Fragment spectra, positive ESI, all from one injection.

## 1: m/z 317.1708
172.096 999 [C8H14NO3+ (C6H11NO3 lost)]; 154.085 237 [C8H12NO2+ (C6H13NO4 lost)]; 171.112 99 [C8H15N2O2+ (C6H10O4 lost)]; 189.123 63 [C8H17N2O3+ (C6H8O3 lost)]; 173.100 41; 248.900 34; 299.160 30; 281.150 23; 266.911 20; 276.954 15
-> Likely formula C14H24N2O6 ([M+H]+, ion C14H25N2O6+). Collision energy 25.
Ranked candidates for C14H24N2O6 [M+H]+: O=C(O)CCCCC(=O)NCCNC(=O)CCCCC(=O)O: 0.35 | something else: 0.65

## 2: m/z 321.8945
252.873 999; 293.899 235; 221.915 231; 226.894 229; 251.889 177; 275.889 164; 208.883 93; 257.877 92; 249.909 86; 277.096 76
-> Reads as inorganic or metal-containing ion. Collision energy 25.

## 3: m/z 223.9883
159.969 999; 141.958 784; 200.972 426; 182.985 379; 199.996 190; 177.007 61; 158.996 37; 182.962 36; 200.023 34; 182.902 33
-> Reads as inorganic or metal-containing ion. Collision energy 10.

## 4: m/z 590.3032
590.303 999 [C25H44N5O11+ precursor]; 390.187 82 [C16H28N3O8+]; 459.208 81 [C19H31N4O9+ (C6H13NO2 lost)]; 330.166 34 [C14H24N3O6+]; 572.292 18 [C25H42N5O10+ (H2O lost)]; 261.145 17 [C11H21N2O5+]; 372.177 14 [C16H26N3O7+]; 460.211 8; 201.123 7 [C9H17N2O3+]; 391.190 6
-> Ion formula probably C25H44N5O11+. Collision energy 10.
Ranked candidates for C25H43N5O11 [M+H]+: CCC(C)C(NC(=O)C(CCC(=O)O)NC(=O)C(CCC(=O)O)NC(=O)C(NC(=O)C(N)C(C)C)C(C)O)C(=O)O: 0.06 | CCC(C)C(NC(=O)C(CCC(=O)O)NC(=O)C(CCC(=O)O)NC(=O)C(CC(C)C)NC(=O)C(N)CO)C(=O)O (in silico): 0.06 | something else: 0.88

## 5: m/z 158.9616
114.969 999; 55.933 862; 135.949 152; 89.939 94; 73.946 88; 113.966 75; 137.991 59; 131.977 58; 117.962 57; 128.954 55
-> Reads as inorganic or metal-containing ion. Collision energy 25.

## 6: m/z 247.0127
201.007 999 [C4H11O5P2+ (CH2O2 lost)]; 247.013 777 [C5H13O7P2+ precursor]; 224.023 506; 205.002 448 [C3H11O6P2+ (C2H2O lost)]; 219.018 415 [C4H13O6P2+ (CO lost)]; 204.967 398 [C2H7O7P2+ (C3H6 lost)]; 189.007 359 [C3H11O5P2+ (C2H2O2 lost)]; 217.002 247 [C4H11O6P2+ (CH2O lost)]; 173.012 234 [C3H11O4P2+ (C2H2O3 lost)]; 205.024 228
-> Ion formula probably C5H13O7P2+. Collision energy 10.

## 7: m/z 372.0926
196.060 999 [C9H10NO4+ (C6H8O6 lost)]; 121.027 670; 147.075 94; 197.063 52; 89.059 46; 133.085 44; 80.947 40; 274.000 33; 147.064 29; 308.898 29
-> Ion formula probably C15H18NO10+. Collision energy 20.
Ranked candidates for C15H17NO10 [M+H]+: salicyluric beta-glucuronide, O=C(CNC(=O)c1ccccc1O)OC1OC(C(=O)O)C(O)C(O)C1O: 0.10 | O=C(O)CNC(=O)c1ccccc1OC1OC(C(=O)O)C(O)C(O)C1O: 0.04 | something else: 0.86

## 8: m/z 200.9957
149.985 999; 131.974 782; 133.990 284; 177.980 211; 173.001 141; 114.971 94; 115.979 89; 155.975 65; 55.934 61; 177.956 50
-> Reads as inorganic or metal-containing ion. Collision energy 25.

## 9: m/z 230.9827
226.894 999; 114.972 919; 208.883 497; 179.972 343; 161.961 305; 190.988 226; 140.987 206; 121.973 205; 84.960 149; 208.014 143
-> Reads as inorganic or metal-containing ion. Collision energy 25.

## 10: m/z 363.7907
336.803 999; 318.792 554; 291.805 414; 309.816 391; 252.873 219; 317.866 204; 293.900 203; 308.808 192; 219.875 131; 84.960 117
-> Reads as inorganic or metal-containing ion. Collision energy 25.

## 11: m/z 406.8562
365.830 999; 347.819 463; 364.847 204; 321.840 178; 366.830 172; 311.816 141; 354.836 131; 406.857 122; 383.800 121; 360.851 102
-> Reads as inorganic or metal-containing ion. Collision energy 25.

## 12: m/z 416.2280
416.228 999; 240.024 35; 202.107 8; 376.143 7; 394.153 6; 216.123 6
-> The ion is C20H34NO8+. A better scan would help confirm this. Collision energy 10.

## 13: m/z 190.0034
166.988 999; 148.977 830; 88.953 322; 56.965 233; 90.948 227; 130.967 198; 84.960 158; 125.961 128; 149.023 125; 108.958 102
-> Reads as inorganic or metal-containing ion. Collision energy 30.

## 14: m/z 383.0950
207.063 999 [C9H12NaO4+ (C6H8O6 lost)]; 208.066 54; 81.070 23; 247.242 17; 95.085 15; 80.948 13; 319.001 13; 204.933 12
-> Likely formula C15H20O10 ([M+Na]+, ion C15H20NaO10+). Collision energy 30.

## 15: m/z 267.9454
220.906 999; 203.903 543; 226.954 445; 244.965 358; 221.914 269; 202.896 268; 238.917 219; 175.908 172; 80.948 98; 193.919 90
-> Reads as inorganic or metal-containing ion. Collision energy 20.

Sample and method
Species named by the depositors: Homo sapiens
Title: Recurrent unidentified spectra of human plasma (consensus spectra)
